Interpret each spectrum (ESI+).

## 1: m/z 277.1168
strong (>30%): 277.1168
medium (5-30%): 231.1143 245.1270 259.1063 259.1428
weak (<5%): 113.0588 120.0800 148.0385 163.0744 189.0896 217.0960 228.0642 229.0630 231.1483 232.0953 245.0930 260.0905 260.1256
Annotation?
Ion formula C14H17N2O4+; adduct and structure open. Elutes at 2.9 min.

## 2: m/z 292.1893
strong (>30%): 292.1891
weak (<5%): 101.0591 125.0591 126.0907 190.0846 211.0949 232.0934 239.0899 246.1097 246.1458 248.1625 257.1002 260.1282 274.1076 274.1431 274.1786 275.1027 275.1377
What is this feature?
Mass differences fit H2O to 274.1786. Small ions: 126.0907 C7H12NO+, 125.0591 C7H9O2+, 101.0591 C5H9O2+. No formula scored well. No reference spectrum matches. Elutes at 3.0 min.

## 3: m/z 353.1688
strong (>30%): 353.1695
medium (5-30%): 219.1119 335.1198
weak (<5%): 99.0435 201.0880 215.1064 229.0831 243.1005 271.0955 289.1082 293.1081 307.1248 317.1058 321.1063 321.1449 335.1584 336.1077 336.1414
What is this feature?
Mass differences fit H2O to 335.1584. Small ions: 99.0435 C5H7O2+. No formula scored well. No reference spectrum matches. Elutes at 3.0 min.

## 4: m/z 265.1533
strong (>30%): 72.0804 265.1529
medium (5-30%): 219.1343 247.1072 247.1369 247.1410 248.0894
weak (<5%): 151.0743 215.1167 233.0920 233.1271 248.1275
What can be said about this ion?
Ion C14H21N2O3+, likely [M+H]+ of C14H20N2O3; structure open. Confidence 0.84. Elutes at 3.1 min.
Peak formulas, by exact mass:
- 72.0804 C4H10N+
- 151.0743 C9H11O2+
- 215.1167 C13H15N2O+ loss of CH6O2
- 233.1271 C13H17N2O2+ loss of CH4O
- 248.1275 C14H18NO3+ loss of NH3
- 265.1529 precursor

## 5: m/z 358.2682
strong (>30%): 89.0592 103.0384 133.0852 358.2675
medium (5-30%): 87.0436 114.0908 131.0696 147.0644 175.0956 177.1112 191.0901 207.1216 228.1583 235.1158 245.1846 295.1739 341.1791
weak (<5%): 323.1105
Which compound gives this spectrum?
Tentatively 6-[6-(6-aminohexanoylamino)hexanoylamino]hexanoic acid, NCCCCCC(=O)NCCCCCC(=O)NCCCCCC(=O)O (C18H35N3O4, [M+H]+). Confidence 0.51. Elutes at 3.2 min.
Peak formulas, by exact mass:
- 87.0436 C4H7O2+
- 103.0384 C4H7O3+
- 114.0908 C6H12NO+
- 131.0696 C6H11O3+
- 147.0644 C6H11O4+
- 175.0956 C8H15O4+
- 228.1583 C12H22NO3+
- 245.1846 C12H25N2O3+
- 358.2675 precursor
Ranked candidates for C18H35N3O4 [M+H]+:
- 0.51 6-[6-(6-aminohexanoylamino)hexanoylamino]hexanoic acid, NCCCCCC(=O)NCCCCCC(=O)NCCCCCC(=O)O
- 0.49 not listed

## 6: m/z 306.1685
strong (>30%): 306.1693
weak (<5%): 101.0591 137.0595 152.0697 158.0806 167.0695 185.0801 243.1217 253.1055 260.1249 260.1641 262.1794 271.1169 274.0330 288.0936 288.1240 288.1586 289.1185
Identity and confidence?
Best ion formula, uncertain: C17H24NO4+. Confidence 0.86. Elutes at 3.2 min.
Peak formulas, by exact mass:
- 101.0591 C5H9O2+
- 137.0595 C8H9O2+
- 152.0697 C8H10NO2+
- 158.0806 C7H12NO3+
- 167.0695 C9H11O3+
- 185.0801 C9H13O4+
- 262.1794 C16H24NO2+ loss of CO2
- 288.1586 C17H22NO3+ loss of H2O
- 306.1693 precursor

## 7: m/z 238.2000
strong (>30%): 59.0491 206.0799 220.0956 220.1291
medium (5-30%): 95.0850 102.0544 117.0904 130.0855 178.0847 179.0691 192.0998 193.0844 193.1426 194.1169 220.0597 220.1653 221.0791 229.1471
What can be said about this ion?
Best ion formula, uncertain: C11H28NO4+. The call may need more than this one scan. Elutes at 3.4 min.

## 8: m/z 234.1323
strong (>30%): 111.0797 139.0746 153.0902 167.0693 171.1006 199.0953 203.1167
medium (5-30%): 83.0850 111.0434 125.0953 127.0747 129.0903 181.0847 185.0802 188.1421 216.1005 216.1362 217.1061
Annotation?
Ion C10H20NO5+, likely [M+NH4]+ of C10H16O5; structure open. Confidence 0.99. Elutes at 3.5 min.
Peak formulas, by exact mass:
- 83.0850 C6H11+
- 111.0434 C6H7O2+
- 111.0797 C7H11O+
- 125.0953 C8H13O+
- 127.0747 C7H11O2+
- 129.0903 C7H13O2+
- 139.0746 C8H11O2+ loss of C2H9NO3
- 153.0902 C9H13O2+ loss of CH7NO3
- 167.0693 C9H11O3+ loss of CH9NO2
- 171.1006 C9H15O3+ loss of CH5NO2
- 181.0847 C10H13O3+ loss of 2 H2O + NH3
- 185.0802 C9H13O4+ loss of CH7NO
- 199.0953 C10H15O4+ loss of H2O + NH3
- 217.1061 C10H17O5+ loss of NH3

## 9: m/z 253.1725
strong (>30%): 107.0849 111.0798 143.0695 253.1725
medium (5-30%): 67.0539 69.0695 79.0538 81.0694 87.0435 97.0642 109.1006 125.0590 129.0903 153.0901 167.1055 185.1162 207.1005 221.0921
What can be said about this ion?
Small ions: 109.1006 C8H13+, 107.0849 C8H11+, 81.0694 C6H9+, 79.0538 C6H7+, 69.0695 C5H9+, 67.0539 C5H7+. No formula scored well. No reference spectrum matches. Elutes at 3.5 min.

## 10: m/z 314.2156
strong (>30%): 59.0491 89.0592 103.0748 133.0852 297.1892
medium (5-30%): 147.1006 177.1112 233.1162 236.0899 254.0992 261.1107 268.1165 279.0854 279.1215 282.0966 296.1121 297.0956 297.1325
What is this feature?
[M+NH4]+ of C13H28O7, probably hexaethylene glycol monomethyl ether, COCCOCCOCCOCCOCCOCCO. Likely class: Organooxygen compounds. Confidence 0.75. Elutes at 3.5 min.
Peak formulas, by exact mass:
- 59.0491 C3H7O+
- 89.0592 C4H9O2+
- 103.0748 C5H11O2+ from *CCOCCOC
- 133.0852 C6H13O3+
- 147.1006 C7H15O3+ from *CCOCCOCCOC
- 297.1892 C13H29O7+ loss of NH3
Ranked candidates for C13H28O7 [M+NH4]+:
- 0.75 hexaethylene glycol monomethyl ether, COCCOCCOCCOCCOCCOCCO
- 0.25 not listed

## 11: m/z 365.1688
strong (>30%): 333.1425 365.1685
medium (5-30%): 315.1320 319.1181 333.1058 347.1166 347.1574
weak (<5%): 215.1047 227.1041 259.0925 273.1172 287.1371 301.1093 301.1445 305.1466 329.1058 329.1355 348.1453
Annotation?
Ion formula C18H25N2O6+; adduct and structure open. This scan alone may not settle the call. Confidence 0.95. Elutes at 3.5 min.
Peak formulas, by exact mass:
- 215.1047 C14H15O2+
- 287.1371 C16H19N2O3+ loss of C2H6O3
- 315.1320 C17H19N2O4+ loss of CH6O2
- 333.1425 C17H21N2O5+ loss of CH4O
- 347.1574 C18H23N2O5+ loss of H2O
- 365.1685 precursor

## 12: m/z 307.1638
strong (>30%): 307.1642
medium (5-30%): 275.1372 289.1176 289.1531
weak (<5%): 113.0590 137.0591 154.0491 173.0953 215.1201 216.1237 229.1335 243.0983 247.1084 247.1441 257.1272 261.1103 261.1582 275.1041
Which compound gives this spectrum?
Ion C16H23N2O4+, likely [M+H]+ of C16H22N2O4; structure open. Confidence 0.86. Elutes at 3.5 min.
Peak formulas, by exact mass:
- 113.0590 C6H9O2+
- 137.0591 C8H9O2+
- 154.0491 C7H8NO3+
- 173.0953 C12H13O+
- 216.1237 C13H16N2O+•
- 257.1272 C15H17N2O2+ loss of CH6O2
- 261.1103 C15H17O4+ loss of CH6N2
- 261.1582 C15H21N2O2+ loss of CH2O2
- 275.1372 C15H19N2O3+ loss of CH4O
- 289.1531 C16H21N2O3+ loss of H2O
- 307.1642 precursor

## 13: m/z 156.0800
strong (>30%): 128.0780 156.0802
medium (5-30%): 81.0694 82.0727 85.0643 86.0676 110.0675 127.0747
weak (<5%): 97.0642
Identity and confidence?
No formula scored well. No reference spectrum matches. Elutes at 3.6 min.

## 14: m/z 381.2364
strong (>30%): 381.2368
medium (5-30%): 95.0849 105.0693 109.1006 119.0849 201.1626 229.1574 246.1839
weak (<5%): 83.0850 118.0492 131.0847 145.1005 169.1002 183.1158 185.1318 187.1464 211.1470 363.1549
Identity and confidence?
Tentative formulas, best first: C20H33N2O5+ (score 0.60, explains 89%). If right, neutral C20H32N2O5, [M+H]+. Under C20H33N2O5+: main product ions: 246.1839 C16H24NO+, 229.1574 C16H21O+, 201.1626 C15H21+, 187.1464 C14H19+, 185.1318 C14H17+, 183.1158 C14H15+, 169.1002 C13H13+, 145.1005 C11H13+, 131.0847 C10H11+, 119.0849 C9H11+, 118.0492 C4H8NO3+, 109.1006 C8H13+, 105.0693 C8H9+, 95.0849 C7H11+, 83.0850 C6H11+. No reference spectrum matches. Elutes at 3.6 min.

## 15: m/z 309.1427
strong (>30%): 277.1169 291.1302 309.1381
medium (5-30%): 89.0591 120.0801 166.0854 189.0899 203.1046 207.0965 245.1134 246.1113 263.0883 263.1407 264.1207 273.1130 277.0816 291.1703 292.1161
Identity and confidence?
Mass differences fit NH3 to 292.1161, CH4O to 277.1169, CH3NO to 264.1207. Small ions: 166.0854 C9H12NO2+, 120.0801 C8H10N+, 89.0591 C4H9O2+. No formula scored well. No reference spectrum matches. Elutes at 3.6 min.

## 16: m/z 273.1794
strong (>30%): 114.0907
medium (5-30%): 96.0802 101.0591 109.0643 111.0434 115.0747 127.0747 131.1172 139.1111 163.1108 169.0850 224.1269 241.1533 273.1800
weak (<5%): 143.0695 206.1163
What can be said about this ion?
Ion C13H25N2O4+, likely [M+H]+ of C13H24N2O4; structure open. Likely class: Fatty Acyls. Confidence 0.96. Elutes at 3.6 min.
Peak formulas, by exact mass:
- 96.0802 C6H10N+
- 101.0591 C5H9O2+
- 109.0643 C7H9O+
- 111.0434 C6H7O2+
- 114.0907 C6H12NO+
- 115.0747 C6H11O2+
- 127.0747 C7H11O2+
- 131.1172 C6H15N2O+
- 139.1111 C9H15O+
- 143.0695 C7H11O3+
- 163.1108 C11H15O+
- 169.0850 C9H13O3+
- 206.1163 C12H16NO2+ loss of CH9NO2
- 224.1269 C12H18NO3+ loss of CH7NO
- 241.1533 C12H21N2O3+ loss of CH4O
- 273.1800 precursor
Ranked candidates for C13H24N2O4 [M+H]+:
- 0.07 NC(=O)CCCCCNC(=O)CCCCCC(=O)O (in silico)
- 0.05 COC(=O)CCCCC(=O)NCCCCCC(N)=O (in silico)
- 0.88 not listed

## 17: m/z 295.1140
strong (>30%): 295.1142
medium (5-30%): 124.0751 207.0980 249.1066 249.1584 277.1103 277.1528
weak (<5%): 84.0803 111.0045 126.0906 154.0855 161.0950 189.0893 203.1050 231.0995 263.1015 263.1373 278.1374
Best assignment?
Small ions: 154.0855 C8H12NO2+, 126.0906 C7H12NO+, 124.0751 C7H10NO+, 84.0803 C5H10N+. No formula scored well. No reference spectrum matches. Elutes at 3.7 min.

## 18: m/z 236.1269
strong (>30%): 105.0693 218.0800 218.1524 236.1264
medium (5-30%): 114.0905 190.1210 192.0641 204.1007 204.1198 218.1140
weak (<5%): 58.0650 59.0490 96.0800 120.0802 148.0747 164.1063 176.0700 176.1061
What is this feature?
Ion C13H18NO3+, likely [M+H]+ of C13H17NO3; structure open. Elutes at 3.7 min.

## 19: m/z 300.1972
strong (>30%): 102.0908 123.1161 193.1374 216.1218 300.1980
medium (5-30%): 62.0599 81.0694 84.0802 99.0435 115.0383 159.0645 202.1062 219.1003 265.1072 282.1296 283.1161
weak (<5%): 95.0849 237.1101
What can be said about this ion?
Small ions: 123.1161 C9H15+, 102.0908 C5H12NO+, 99.0435 C5H7O2+, 84.0802 C5H10N+, 81.0694 C6H9+, 62.0599 C2H8NO+. No formula scored well. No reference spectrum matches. Elutes at 3.7 min.

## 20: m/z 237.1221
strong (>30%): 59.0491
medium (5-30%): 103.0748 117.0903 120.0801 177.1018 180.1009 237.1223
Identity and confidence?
Tentatively methyl (2S)-2-[(2-aminoacetyl)amino]-3-phenylpropanoate, COC(=O)C(Cc1ccccc1)NC(=O)CN or a related isomer (C12H16N2O3, [M+H]+). Likely class: Carboxylic acids and derivatives. Confidence 0.53. Elutes at 3.7 min.
Peak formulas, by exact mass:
- 59.0491 C3H7O+
- 103.0748 C5H11O2+
- 117.0903 C6H13O2+
- 120.0801 C8H10N+
- 177.1018 C10H13N2O+ loss of C2H4O2
- 180.1009 C10H14NO2+ loss of C2H3NO
- 237.1223 precursor
Ranked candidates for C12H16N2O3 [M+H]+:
- 0.53 methyl (2S)-2-[(2-aminoacetyl)amino]-3-phenylpropanoate, COC(=O)C(Cc1ccccc1)NC(=O)CN
- 0.47 not listed

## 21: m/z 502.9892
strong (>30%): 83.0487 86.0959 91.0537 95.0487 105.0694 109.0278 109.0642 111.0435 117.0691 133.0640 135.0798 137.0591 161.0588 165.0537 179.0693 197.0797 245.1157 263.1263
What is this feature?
Small ions: 137.0591 C8H9O2+, 135.0798 C9H11O+, 117.0691 C9H9+, 111.0435 C6H7O2+, 109.0642 C7H9O+, 109.0278 C6H5O2+, 105.0694 C8H9+, 95.0487 C6H7O+, 91.0537 C7H7+, 86.0959 C5H12N+, 83.0487 C5H7O+. No formula scored well. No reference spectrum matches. Elutes at 3.8 min.

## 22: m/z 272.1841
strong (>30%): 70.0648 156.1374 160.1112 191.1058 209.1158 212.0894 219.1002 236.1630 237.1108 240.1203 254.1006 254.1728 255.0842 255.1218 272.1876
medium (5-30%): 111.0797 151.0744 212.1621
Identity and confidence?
Best ion formula, uncertain: C14H26NO4+. Confidence 0.56. Elutes at 3.8 min.
Peak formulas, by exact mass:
- 70.0648 C4H8N+
- 111.0797 C7H11O+
- 156.1374 C9H18NO+
- 160.1112 C11H14N+
- 191.1058 C12H15O2+ loss of C2H11NO2
- 209.1158 C12H17O3+ loss of C2H9NO
- 236.1630 C14H22NO2+ loss of 2 H2O
- 254.1728 C14H24NO3+ loss of H2O

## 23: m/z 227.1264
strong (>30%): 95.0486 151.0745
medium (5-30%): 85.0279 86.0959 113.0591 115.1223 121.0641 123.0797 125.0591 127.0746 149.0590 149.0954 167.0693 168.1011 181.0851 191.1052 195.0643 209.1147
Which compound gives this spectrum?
Mass differences fit H2O to 209.1147, C2H6O to 181.0851. Small ions: 168.1011 C9H14NO2+, 167.0693 C9H11O3+, 151.0745 C9H11O2+, 149.0954 C10H13O+, 127.0746 C7H11O2+, 125.0591 C7H9O2+, 123.0797 C8H11O+, 121.0641 C8H9O+, 115.1223 C6H15N2+, 113.0591 C6H9O2+, 95.0486 C6H7O+, 86.0959 C5H12N+, 85.0279 C4H5O2+. No formula scored well. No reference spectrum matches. Elutes at 3.8 min.

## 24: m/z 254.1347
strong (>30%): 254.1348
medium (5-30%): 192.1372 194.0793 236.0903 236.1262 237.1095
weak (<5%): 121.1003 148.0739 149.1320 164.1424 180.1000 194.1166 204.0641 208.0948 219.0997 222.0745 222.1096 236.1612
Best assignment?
Best ion formula, uncertain: C11H21NNaO4+. Another ion of the same compound would help confirm this. Elutes at 3.8 min.

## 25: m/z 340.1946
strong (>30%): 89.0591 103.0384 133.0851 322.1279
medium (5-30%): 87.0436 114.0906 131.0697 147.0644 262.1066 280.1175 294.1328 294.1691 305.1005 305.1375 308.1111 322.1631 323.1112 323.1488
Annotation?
Small ions: 147.0644 C6H11O4+, 133.0851 C6H13O3+, 131.0697 C6H11O3+, 114.0906 C6H12NO+, 103.0384 C4H7O3+, 89.0591 C4H9O2+, 87.0436 C4H7O2+. Tentative formulas, best first: C14H30NO8+ (score 0.20, explains 42%). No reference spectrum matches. Elutes at 3.8 min.

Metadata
Listed for the study as a whole: environmental samples, Synechococcus
MS platform: Q Exactive Plus
Study design: Interlaboratory comparison of LC-MS analysis of marine dissolved organic matter and algal extracts. Samples include an algal extract (A), a marine sample (M), and mixtures of the algal extract spiked into M at different amounts, run in triplicate.
Preparation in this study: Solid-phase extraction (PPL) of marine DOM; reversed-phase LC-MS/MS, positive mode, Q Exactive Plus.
This injection: method: positive mode MS2, Q Exactive Plus; material: marine dissolved organic matter mixed with algal extract
Project: DOM Inter-Laboratory-LCMS-2021-Lab030
